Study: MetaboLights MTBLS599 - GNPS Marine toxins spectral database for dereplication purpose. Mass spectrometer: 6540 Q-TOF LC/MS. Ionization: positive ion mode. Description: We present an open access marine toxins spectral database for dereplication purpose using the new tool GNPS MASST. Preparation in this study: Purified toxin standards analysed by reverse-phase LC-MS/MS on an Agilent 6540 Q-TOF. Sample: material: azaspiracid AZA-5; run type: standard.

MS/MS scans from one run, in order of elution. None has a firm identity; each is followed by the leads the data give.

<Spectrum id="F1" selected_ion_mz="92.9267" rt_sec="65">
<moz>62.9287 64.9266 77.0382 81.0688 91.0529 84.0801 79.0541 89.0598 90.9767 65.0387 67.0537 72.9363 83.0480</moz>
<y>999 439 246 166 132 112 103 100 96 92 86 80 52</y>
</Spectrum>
Reads as inorganic or metal-containing ion. Confidence 0.80.

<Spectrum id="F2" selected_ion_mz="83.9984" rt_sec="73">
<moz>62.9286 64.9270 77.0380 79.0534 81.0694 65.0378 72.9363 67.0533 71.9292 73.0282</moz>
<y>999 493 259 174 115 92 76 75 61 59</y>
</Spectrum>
Reads as inorganic or metal-containing ion. Confidence 0.80.

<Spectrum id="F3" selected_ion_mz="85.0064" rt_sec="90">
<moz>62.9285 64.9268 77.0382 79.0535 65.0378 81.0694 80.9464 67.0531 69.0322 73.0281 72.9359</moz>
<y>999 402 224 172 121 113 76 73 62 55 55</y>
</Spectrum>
Reads as inorganic or metal-containing ion. Confidence 0.80.

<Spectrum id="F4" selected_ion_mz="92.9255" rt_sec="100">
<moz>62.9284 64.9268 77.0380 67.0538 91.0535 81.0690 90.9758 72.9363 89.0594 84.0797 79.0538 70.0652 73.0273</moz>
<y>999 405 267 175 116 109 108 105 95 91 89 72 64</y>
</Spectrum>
Reads as inorganic or metal-containing ion. Confidence 0.80.

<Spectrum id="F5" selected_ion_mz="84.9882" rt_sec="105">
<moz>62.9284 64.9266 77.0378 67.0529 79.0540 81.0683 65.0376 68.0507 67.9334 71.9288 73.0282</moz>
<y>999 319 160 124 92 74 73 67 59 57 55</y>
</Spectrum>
Reads as inorganic or metal-containing ion. Confidence 0.80.

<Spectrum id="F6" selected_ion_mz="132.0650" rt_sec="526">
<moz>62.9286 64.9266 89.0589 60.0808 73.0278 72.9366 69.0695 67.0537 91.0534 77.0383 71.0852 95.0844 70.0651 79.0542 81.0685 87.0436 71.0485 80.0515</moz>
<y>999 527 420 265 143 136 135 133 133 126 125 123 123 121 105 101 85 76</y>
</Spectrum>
Best ion formula, uncertain: C5H10NO3+. The call may need more than this one scan. Some main peaks are unassigned, so the spectrum may be mixed.

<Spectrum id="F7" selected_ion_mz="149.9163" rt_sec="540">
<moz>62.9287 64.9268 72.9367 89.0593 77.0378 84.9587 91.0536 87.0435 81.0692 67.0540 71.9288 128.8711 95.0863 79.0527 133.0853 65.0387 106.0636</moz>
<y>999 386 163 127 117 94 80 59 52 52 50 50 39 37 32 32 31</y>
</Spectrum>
Reads as inorganic or metal-containing ion. Confidence 0.80.

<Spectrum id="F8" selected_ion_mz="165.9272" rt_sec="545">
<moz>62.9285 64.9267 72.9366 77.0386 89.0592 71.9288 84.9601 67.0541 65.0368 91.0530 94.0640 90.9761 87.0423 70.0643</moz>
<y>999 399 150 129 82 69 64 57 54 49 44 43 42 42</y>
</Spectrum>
Reads as inorganic or metal-containing ion. Confidence 0.80.
